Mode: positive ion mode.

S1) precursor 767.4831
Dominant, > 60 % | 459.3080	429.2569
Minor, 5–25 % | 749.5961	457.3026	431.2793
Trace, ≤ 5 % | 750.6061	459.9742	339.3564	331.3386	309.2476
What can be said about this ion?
The ion is C40H73NaO10P+. A better scan would help confirm this. Retention 43.0 min.

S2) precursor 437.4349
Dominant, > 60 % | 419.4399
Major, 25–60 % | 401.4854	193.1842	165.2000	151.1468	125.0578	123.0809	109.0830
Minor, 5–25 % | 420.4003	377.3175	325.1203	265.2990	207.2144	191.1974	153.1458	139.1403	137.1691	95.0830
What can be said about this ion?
The ion is C29H57O2+. A better scan would help confirm this. Much of the strong signal is not assigned to this ion. Retention 43.2 min.

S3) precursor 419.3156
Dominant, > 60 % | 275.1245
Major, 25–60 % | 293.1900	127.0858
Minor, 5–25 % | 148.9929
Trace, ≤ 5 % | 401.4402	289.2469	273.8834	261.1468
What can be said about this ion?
Tentative composition C26H43O4+. A better scan would help confirm this. Much of the strong signal is not assigned to this ion. Retention 43.2 min.

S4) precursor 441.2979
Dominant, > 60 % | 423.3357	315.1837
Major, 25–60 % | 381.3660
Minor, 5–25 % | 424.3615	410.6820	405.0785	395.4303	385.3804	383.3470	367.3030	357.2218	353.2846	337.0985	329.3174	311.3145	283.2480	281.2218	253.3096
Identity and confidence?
Tentative composition C26H42NaO4+. A better scan would help confirm this. Retention 42.8 min.

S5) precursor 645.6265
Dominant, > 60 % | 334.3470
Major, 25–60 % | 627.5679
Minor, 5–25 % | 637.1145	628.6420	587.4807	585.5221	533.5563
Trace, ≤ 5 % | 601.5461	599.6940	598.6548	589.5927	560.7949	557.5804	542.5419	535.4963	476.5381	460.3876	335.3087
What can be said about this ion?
Tentative formulas, best first: C42H81N2O2+ 0.09. Retention 42.4 min.

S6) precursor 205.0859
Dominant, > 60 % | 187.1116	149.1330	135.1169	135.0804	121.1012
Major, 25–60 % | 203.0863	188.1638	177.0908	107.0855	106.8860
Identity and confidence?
Tentative composition C12H13O3+. Retention 43.2 min.

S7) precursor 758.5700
Dominant, > 60 % | 184.0491
Major, 25–60 % | 503.2491	429.1915	281.0714
Minor, 5–25 % | 741.5663 [C42H80NO7P+•]	740.5487	699.5066	504.2016	355.0197	341.0298
Trace, ≤ 5 % | 673.5605	660.7501	617.6971	575.6959	573.6323	298.9632	282.0380	184.8325
What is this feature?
Tentative composition C42H81NO8P+. (p = 0.79). Retention 42.9 min.

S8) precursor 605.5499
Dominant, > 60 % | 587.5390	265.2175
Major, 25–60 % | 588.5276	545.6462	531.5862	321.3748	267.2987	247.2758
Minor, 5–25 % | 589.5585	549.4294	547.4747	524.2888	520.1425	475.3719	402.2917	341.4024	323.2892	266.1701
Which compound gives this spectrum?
Tentative composition C39H73O4+. Retention 42.9 min.

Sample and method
Sample origin: Homo sapiens
Mass spectrometer: LTQ Orbitrap Velos
Treatment: icMERS-CoV infection
Time: 36 h
Material: primary human airway epithelial cells
Method: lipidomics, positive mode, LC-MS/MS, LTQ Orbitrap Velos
Extract: MPLEx chloroform/methanol, lipid phase
Project: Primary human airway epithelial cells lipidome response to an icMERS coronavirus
